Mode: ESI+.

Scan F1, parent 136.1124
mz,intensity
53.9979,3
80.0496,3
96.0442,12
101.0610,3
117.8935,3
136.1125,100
Tentative composition C9H14N+. tR 404 s.

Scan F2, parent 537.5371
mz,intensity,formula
93.0089,3,
281.2948,26,C18H37N2+
282.2794,100,C18H36NO+
283.2825,20,
299.3056,14,C18H39N2O+
330.7892,3,
349.7987,3,
379.8845,3,
Tentatively N-[2-(hexadecanoylamino)ethyl]hexadecanamide, CCCCCCCCCCCCCCCC(=O)NCCNC(=O)CCCCCCCCCCCCCCC or a related isomer (C34H68N2O2, [M+H]+). Class: Fatty Acyls. tR 399 s.
Chance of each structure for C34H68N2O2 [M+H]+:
- N-[2-(hexadecanoylamino)ethyl]hexadecanamide, CCCCCCCCCCCCCCCC(=O)NCCNC(=O)CCCCCCCCCCCCCCC 0.67
- something else 0.33

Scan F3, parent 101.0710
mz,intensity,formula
59.0608,40,C2H7N2+ loss of C2H2O
60.0448,100,C2H6NO+ loss of C2H3N
60.0812,8,
61.0400,9,
74.0966,8,
101.0711,3,C4H9N2O+ (precursor)
Tentative composition C4H9N2O+. tR 405 s.

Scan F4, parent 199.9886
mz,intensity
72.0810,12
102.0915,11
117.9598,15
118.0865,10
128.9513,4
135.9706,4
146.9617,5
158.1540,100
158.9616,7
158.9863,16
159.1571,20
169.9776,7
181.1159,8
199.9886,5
Reads as inorganic or metal-containing ion. tR 375 s.

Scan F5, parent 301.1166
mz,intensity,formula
70.0655,4,
74.8766,4,
76.0689,4,
84.0809,100,C5H10N+
96.1202,4,
107.8838,4,
110.0402,5,
129.1025,20,C6H13N2O+
136.0761,7,C8H10NO+
226.8934,4,
261.1228,16,
266.0794,10,C9H17NO6P+ loss of H2O + NH3
283.1064,9,C9H20N2O6P+ loss of H2O
301.1164,46,C9H22N2O7P+ (precursor)
Ion C9H22N2O7P+, likely [M+H]+ of C9H21N2O7P; structure open. A better scan would help confirm this. tR 379 s.
Chance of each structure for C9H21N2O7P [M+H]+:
- NCCCCC(N)C(=O)OCC(O)COP(=O)(O)O (in silico) 0.11
- something else 0.89

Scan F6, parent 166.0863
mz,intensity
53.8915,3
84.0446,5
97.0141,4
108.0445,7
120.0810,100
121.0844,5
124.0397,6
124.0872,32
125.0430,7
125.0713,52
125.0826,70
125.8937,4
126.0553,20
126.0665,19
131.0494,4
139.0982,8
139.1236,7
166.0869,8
Ion C9H12NO2+, likely [M+H]+ of C9H11NO2; structure open. tR 377 s.

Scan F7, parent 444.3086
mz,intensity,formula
55.0548,17,C4H7+
57.0704,39,C4H9+
59.0496,5,C3H7O+
83.0857,23,C6H11+
98.9843,11,H4O4P+
101.0963,32,C6H13O+
142.1230,12,
143.0108,13,C2H8O5P+
199.0737,100,C6H16O5P+
200.0770,7,
225.0884,4,C8H18O5P+
243.0993,4,
299.1620,76,C12H28O6P+
300.1655,12,
399.2509,48,C18H40O7P+ loss of C2H7N
400.2538,11,
Ion C20H47NO7P+, likely [M+NH4]+ of C20H43O7P; structure open. Class: Organic phosphoric acids and derivatives. tR 386 s.

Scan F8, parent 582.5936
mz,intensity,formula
239.7931,3,
281.2950,41,C18H37N2+
282.2792,100,C18H36NO+
283.2826,22,
299.3056,28,C18H39N2O+
372.3217,4,
394.8424,4,
537.5375,13,C34H69N2O2+ loss of C2H7N
538.5454,3,
Likely N-[2-(hexadecanoylamino)ethyl]octadecanamide, CCCCCCCCCCCCCCCCCC(=O)NCCNC(=O)CCCCCCCCCCCCCCC or a close isomer (C36H72N2O2, [M+NH4]+). tR 396 s.
Chance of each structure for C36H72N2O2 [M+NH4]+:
- N-[2-(hexadecanoylamino)ethyl]octadecanamide, CCCCCCCCCCCCCCCCCC(=O)NCCNC(=O)CCCCCCCCCCCCCCC 0.70
- something else 0.30

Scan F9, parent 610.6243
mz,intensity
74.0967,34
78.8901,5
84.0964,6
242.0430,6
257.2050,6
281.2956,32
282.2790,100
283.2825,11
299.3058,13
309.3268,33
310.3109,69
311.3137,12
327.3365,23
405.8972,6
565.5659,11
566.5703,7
Mass differences fit C2H7N to 565.5659. Candidate ion formulas, none certain: C38H80N3O2+ (score 0.83, explains 69%). Top candidate: [M+H]+ of C38H79N3O2. If C38H80N3O2+: main product ions: 565.5659 C36H73N2O2+, 327.3365 C20H43N2O+, 310.3109 C20H40NO+, 309.3268 C20H41N2+, 299.3058 C18H39N2O+, 282.2790 C18H36NO+, 281.2956 C18H37N2+, 74.0967 C4H12N+. tR 389 s.

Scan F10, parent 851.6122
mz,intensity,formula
55.0547,17,C4H7+
57.0704,60,C4H9+
67.0546,28,C5H7+
69.0702,46,C5H9+
71.0858,39,C5H11+
81.0700,70,C6H9+
83.0856,48,C6H11+
84.0809,40,C5H10N+
85.1013,33,C6H13+
95.0856,100,C7H11+
96.0889,5,
97.1013,47,C7H13+
109.1014,63,C8H13+
110.1048,3,
111.1170,18,C8H15+
123.1171,24,C9H15+
125.1328,4,
129.1027,21,C6H13N2O+
137.1329,17,C10H17+
151.1484,8,C11H19+
283.1056,12,C9H20N2O6P+
301.1161,62,C9H22N2O7P+
302.1195,4,
551.5049,58,C35H67O4+
552.4698,3,
552.5090,34,
Tentative composition C44H88N2O11P+. tR 380 s.
Chance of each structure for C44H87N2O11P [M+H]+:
- CCCCCCCCCCCCCCCCC(=O)OCC(COP(=O)(O)OCC(O)COC(=O)C(N)CCCCN)OC(=O)CCCCCCCCCCCCCC 0.15
- CCC(C)CCCCCCCCCCCCC(=O)OCC(COP(=O)(O)OCC(O)COC(=O)C(N)CCCCN)OC(=O)CCCCCCCCCCC(C)CC 0.09
- CCCCCCCCCCCCCCCCC(=O)OC(COC(=O)CCCCCCCCCCCCCC)COP(=O)(O)OCC(O)COC(=O)C(N)CCCCN (in silico) 0.04
- CCCCCCCCCCCCCCCC(=O)OCC(COP(=O)(O)OCC(O)COC(=O)C(N)CCCCN)OC(=O)CCCCCCCCCCCCCCC 0.04
- something else 0.68

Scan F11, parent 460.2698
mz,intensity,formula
55.0547,6,C4H7+
57.0703,27,C4H9+
67.0546,13,C5H7+
69.0338,4,C4H5O+
69.0702,23,C5H9+
71.0858,23,C5H11+
81.0700,35,C6H9+
83.0857,23,C6H11+
84.0809,79,C5H10N+
85.1013,14,C6H13+
95.0856,41,C7H11+
97.1013,23,C7H13+
109.1014,26,C8H13+
111.0919,5,
111.1170,15,C8H15+
119.0858,100,C9H11+
120.0891,9,
123.1171,14,C9H15+
129.1026,24,
135.0808,28,C9H11O+
137.1330,8,C10H17+
151.1483,4,C11H19+
266.0792,8,
283.1054,7,
284.0891,6,
299.2581,19,
301.1160,49,
355.3205,10,
Tentative composition C26H38NO6+. tR 376 s.
Chance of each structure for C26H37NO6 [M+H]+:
- Militarinone A, CCC(C)CC(C)C=C(C)C=CC=CC(=O)c1c(O)c(C2(O)CCC(O)CC2)cn(O)c1=O 0.15
- something else 0.85

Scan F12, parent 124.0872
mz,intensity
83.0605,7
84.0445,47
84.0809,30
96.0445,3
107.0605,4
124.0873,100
Ion C6H10N3+, likely [M+H]+ of C6H9N3; structure open. tR 373 s.

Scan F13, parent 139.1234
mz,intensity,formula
57.0452,53,C2H5N2+ loss of C6H10
98.0601,8,
98.0713,11,
98.0965,4,C6H12N+ loss of C2H3N
98.9844,2,
99.0553,9,
111.0919,2,
139.1234,100,C8H15N2+ (precursor)
Tentative composition C8H15N2+. tR 381 s.

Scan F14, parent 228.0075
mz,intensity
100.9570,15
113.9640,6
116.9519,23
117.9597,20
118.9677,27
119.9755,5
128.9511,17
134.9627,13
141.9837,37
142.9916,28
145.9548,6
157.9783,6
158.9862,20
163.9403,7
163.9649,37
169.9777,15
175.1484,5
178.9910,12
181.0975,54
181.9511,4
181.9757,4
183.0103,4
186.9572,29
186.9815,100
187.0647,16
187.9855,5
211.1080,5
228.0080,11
Reads as inorganic or metal-containing ion. tR 373 s.

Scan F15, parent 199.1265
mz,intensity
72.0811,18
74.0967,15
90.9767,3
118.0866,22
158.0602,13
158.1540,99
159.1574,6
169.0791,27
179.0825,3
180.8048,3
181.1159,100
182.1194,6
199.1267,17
Mass differences fit H2O to 181.1159. Small ions: 74.0967 C4H12N+, 72.0811 C4H10N+. tR 383 s.

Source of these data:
Source: Staphylococcus aureus
MS platform: Q Exactive
Study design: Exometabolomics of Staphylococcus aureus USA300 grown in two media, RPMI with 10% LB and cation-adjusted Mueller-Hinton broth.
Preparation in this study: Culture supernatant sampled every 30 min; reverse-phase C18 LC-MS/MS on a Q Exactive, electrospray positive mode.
Run details: strain: USA300; medium: RPMI + 10% LB; time: 120 min; method: C18 reverse phase, positive ESI, Q Exactive; material: culture supernatant
Study: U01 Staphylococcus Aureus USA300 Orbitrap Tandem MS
